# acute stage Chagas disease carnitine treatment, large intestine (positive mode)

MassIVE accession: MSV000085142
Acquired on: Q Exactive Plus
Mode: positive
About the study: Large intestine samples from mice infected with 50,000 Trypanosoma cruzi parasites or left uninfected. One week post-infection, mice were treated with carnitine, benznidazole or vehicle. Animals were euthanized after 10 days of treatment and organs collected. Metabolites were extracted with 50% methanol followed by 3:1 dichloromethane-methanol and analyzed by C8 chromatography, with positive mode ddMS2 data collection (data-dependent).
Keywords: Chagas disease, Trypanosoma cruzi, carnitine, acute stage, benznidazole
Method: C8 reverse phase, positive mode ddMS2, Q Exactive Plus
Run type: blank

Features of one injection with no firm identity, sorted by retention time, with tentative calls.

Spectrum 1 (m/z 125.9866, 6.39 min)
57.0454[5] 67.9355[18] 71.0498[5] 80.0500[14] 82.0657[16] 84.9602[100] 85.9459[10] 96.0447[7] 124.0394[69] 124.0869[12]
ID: Unknown.

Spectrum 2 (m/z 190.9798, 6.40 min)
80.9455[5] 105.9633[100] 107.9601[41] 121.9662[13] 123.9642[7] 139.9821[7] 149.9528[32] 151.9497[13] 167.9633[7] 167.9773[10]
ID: Likely inorganic or metal-containing ion.

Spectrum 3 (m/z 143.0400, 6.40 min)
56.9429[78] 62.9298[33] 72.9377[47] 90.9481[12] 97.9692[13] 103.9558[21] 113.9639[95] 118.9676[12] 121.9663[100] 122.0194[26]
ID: Likely inorganic or metal-containing ion.

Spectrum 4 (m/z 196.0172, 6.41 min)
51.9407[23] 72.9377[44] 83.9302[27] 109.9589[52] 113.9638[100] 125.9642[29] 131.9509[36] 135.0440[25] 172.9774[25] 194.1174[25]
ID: Likely inorganic or metal-containing ion.

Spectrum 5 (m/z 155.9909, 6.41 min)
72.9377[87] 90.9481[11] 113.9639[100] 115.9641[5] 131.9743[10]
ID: Likely inorganic or metal-containing ion.

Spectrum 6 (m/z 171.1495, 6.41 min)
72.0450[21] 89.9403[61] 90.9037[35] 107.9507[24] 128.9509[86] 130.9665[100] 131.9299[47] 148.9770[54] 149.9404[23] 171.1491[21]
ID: Ion formula probably C9H19N2O+. This spectrum alone may not be enough to confirm it. Much of the strong signal is not assigned to this ion.

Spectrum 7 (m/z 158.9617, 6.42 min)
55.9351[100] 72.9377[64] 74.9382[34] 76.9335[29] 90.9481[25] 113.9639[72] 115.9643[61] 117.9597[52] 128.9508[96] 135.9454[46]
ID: Likely inorganic or metal-containing ion.

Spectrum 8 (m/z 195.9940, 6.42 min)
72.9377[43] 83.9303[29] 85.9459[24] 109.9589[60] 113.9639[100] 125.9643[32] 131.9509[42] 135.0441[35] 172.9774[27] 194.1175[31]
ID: Likely inorganic or metal-containing ion.

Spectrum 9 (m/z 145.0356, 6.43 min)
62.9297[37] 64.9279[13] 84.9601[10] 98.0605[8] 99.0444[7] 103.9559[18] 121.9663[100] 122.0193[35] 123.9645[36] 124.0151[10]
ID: Likely inorganic or metal-containing ion. A better scan would help confirm this.

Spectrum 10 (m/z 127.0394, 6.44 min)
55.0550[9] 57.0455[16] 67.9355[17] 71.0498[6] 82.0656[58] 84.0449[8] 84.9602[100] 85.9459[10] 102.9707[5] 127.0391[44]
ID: Ion formula probably C6H7O3+. Another ion of the same compound would help confirm this. Much of the strong signal is not assigned to this ion.

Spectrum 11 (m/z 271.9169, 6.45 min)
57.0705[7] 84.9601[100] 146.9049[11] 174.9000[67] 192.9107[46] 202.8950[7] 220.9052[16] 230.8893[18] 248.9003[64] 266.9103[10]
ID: Likely inorganic or metal-containing ion.

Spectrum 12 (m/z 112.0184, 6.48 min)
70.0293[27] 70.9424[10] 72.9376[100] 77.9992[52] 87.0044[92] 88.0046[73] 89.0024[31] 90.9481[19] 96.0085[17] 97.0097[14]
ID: No annotation.

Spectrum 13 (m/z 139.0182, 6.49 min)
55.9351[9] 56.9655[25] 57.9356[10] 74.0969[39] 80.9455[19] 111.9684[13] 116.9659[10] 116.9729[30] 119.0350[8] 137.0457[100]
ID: Likely inorganic or metal-containing ion. A better scan would help confirm this.

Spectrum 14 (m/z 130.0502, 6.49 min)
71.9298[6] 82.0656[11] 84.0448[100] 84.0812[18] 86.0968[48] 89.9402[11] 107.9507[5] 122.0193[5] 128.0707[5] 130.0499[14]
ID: Likely Pyroglutamic acid, O=C1CCC(C(=O)O)N1 or a close isomer (C5H7NO3, [M+H]+).
Peaks: 84.0448 C4H6NO+ | 130.0499 C5H8NO3+ precursor
Possible structures for C5H7NO3 [M+H]+ (probability): Pyroglutamic acid, O=C1CCC(C(=O)O)N1, p=44% | 4-hydroxy-2,3-dihydro-1H-pyrrole-2-carboxylic acid, O=C(O)C1CC(O)=CN1, p=3% | none of these, p=53%

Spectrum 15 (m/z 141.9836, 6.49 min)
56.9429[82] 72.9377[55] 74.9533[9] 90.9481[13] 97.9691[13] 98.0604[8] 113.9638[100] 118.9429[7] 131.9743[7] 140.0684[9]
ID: Likely inorganic or metal-containing ion.

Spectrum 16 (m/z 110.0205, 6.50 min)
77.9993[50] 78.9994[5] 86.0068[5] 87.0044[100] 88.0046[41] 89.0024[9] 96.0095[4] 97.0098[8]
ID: Likely magnesium adduct ion: MgC2H4N3O+.

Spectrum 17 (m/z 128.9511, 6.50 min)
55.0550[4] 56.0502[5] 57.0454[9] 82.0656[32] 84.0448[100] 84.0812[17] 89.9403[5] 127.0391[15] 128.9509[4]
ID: No annotation.

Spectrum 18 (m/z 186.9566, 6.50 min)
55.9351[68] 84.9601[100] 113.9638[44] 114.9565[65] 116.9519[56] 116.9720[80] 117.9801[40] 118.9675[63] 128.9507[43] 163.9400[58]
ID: Likely inorganic or metal-containing ion.

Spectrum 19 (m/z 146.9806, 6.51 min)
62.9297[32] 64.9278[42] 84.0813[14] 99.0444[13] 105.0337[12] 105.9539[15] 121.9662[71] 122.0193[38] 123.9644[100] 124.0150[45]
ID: Likely inorganic or metal-containing ion. A better scan would help confirm this.

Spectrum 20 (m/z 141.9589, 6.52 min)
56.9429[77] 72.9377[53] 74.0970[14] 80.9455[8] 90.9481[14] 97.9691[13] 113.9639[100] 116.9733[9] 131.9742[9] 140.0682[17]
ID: Likely iron adduct ion: FeC3H4NO2+.

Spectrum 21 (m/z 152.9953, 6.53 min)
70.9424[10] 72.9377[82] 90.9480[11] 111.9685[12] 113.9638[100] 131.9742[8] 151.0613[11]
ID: Likely inorganic or metal-containing ion.

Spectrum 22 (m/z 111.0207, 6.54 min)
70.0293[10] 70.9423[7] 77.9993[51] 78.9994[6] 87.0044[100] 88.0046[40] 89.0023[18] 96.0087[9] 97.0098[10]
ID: Low-mass fragments fit 96.0087 C4H2NO2+.

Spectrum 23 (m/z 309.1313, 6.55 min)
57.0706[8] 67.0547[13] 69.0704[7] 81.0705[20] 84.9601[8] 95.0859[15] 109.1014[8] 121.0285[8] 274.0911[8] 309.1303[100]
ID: Ion formula probably C12H17N6O4+. Another ion of the same compound would help confirm this.
Peaks: 57.0706 C4H9+ | 67.0547 C5H7+ | 69.0704 C5H9+ | 81.0705 C6H9+ | 95.0859 C7H11+ | 109.1014 C8H13+ | 121.0285 C7H5O2+ | 309.1303 C12H17N6O4+ precursor

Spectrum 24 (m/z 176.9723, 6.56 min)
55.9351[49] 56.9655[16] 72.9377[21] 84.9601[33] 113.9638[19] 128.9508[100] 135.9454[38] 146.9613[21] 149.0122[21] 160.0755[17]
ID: Likely inorganic or metal-containing ion.

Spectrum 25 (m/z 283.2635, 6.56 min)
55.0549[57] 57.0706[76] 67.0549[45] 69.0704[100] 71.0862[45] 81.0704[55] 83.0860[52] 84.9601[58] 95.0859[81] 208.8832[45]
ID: Likely formula C18H34O2 ([M+H]+, ion C18H35O2+). Likely class: Fatty Acyls.
Peaks: 55.0549 C4H7+ | 57.0706 C4H9+ | 67.0549 C5H7+ | 69.0704 C5H9+ | 71.0862 C5H11+ | 81.0704 C6H9+ | 83.0860 C6H11+ | 95.0859 C7H11+

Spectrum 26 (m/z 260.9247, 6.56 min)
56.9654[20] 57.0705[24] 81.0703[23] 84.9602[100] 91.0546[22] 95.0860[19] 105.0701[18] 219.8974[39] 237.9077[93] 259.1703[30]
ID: Likely inorganic or metal-containing ion. A better scan would help confirm this.

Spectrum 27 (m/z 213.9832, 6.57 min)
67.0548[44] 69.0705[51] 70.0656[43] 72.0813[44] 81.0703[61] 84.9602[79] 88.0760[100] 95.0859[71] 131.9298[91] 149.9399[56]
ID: Likely inorganic or metal-containing ion. A better scan would help confirm this.

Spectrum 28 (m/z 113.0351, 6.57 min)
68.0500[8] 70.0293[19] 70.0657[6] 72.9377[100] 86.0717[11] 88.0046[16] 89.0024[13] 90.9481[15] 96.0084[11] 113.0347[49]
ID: Ion formula probably C4H5N2O2+. A better scan would help confirm this. Much of the strong signal is not assigned to this ion.

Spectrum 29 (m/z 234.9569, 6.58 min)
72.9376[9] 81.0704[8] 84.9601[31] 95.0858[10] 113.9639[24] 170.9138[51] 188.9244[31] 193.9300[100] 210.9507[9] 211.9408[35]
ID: Likely inorganic or metal-containing ion.

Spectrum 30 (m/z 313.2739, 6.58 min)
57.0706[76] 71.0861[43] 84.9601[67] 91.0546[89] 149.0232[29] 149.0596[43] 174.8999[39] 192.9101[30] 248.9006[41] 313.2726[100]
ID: Low-mass fragments fit 91.0546 C7H7+, 71.0861 C5H11+. Often a marker: 91.0546 (benzyl or tropylium); isomers are possible.

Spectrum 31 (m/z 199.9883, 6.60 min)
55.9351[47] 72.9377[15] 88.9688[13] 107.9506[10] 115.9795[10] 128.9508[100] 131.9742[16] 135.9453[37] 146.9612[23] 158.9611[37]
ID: Likely inorganic or metal-containing ion.

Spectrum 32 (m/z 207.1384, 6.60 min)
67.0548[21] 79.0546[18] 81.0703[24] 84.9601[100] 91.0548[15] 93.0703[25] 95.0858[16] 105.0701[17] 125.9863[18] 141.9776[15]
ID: Low-mass fragments fit 105.0701 C8H9+, 95.0858 C7H11+, 93.0703 C7H9+, 91.0548 C7H7+, 81.0703 C6H9+, 79.0546 C6H7+, 67.0548 C5H7+. Often a marker: 91.0548 (benzyl or tropylium); isomers are possible.

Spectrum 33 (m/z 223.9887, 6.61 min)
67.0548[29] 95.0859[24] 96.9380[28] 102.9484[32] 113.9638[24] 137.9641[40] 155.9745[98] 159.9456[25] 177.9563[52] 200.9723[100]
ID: Likely inorganic or metal-containing ion.

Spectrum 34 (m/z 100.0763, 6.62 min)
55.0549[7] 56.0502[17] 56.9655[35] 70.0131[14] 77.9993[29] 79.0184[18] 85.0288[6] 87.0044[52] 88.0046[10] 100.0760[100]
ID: Likely formula C5H9NO ([M+H]+, ion C5H10NO+).
